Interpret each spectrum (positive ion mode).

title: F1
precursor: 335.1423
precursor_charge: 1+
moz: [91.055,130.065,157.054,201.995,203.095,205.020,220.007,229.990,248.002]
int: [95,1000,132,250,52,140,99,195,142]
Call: Fragments with one fitting formula: 130.065 C9H8N+, 91.055 C7H7+. Commonly read as 130.065 (indole methylene), though other structures fit. Tentative formulas, best first: C17H23N2O3S+ 0.25. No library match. Eluted at 9.0 min.

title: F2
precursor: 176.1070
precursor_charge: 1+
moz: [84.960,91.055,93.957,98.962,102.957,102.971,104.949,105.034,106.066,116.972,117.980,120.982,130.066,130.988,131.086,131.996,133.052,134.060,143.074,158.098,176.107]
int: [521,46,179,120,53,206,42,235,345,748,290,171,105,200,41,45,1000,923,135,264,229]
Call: C11H14NO+; most likely C11H13NO as [M+H]+. No structure assigned. Eluted at 9.2 min.
Assigned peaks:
  176.107 precursor
  158.098 C11H12N+ (loss of H2O)
  143.074 C10H9N+•
  134.060 C8H8NO+ (loss of C3H6)
  133.052 C8H7NO+•
  131.086 C10H11+ (loss of CH3NO)
  130.066 C9H8N+ (loss of C2H6O)
  106.066 C7H8N+ (loss of C4H6O)
  105.034 C7H5O+ (loss of C4H9N)
  91.055 C7H7+ (loss of C4H7NO)

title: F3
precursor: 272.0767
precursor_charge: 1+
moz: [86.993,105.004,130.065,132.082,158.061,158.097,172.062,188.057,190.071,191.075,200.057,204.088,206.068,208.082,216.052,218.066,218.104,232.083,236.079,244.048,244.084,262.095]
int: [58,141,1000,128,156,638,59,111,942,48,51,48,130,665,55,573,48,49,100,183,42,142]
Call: Tentative formulas, best first: C11H14NO7+ 0.81. The first would be C11H13NO7 as [M+H]+. If C11H14NO7+: fragments: 218.066 C8H12NO6+, 216.052 C8H10NO6+, 200.057 C8H10NO5+, 190.071 C7H12NO5+, 188.057 C7H10NO5+, 172.062 C7H10NO4+, 158.061 C10H8NO+, 132.082 C9H10N+, 130.065 C9H8N+. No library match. Eluted at 9.1 min.

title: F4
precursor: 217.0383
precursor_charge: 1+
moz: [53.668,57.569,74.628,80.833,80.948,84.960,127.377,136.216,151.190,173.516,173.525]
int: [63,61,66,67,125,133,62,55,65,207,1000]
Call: Reads as inorganic or metal-containing ion. A better scan would help confirm this. Eluted at 12.0 min.

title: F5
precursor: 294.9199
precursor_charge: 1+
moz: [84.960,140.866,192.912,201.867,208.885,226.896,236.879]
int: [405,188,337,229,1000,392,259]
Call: Reads as inorganic or metal-containing ion. Eluted at 11.9 min.

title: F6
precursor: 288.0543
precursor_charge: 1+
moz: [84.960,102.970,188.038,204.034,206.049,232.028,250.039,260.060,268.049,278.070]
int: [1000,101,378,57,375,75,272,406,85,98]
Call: Reads as calcium adduct ion (CaC13H14NO4+). Eluted at 9.1 min.

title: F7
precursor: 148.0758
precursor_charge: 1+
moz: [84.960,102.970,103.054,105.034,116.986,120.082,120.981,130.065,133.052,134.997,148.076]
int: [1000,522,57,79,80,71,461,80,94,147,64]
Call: Composition C9H10NO+; not identified further. Much of the strong signal is not assigned to this ion. Eluted at 9.4 min.

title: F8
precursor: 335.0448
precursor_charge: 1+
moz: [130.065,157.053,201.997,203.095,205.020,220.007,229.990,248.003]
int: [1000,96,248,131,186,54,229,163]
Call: Fragments with one fitting formula: 130.065 C9H8N+. Commonly read as 130.065 (indole methylene), though other structures fit. Tentative formulas, best first: C13H11N4O5S+ 0.50. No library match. Eluted at 9.1 min.

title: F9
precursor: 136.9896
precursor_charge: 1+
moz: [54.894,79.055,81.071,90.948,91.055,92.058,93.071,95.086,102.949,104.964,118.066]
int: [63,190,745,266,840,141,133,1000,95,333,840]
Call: Losses from the precursor: CH4O to 104.964, C2H6O to 90.948. No confident formula. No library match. Eluted at 9.2 min.

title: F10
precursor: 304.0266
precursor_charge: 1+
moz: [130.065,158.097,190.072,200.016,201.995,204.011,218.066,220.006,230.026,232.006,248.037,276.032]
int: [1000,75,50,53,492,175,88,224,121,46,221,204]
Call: Losses from the precursor: CO to 276.032, C2H2O3 to 230.026. Fragments with one fitting formula: 130.065 C9H8N+. Commonly read as 130.065 (indole methylene), though other structures fit. No confident formula. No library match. Eluted at 9.1 min.

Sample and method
Acquired on: Thermo Fusion
Material: metabolite standards
Run type: standard
Title: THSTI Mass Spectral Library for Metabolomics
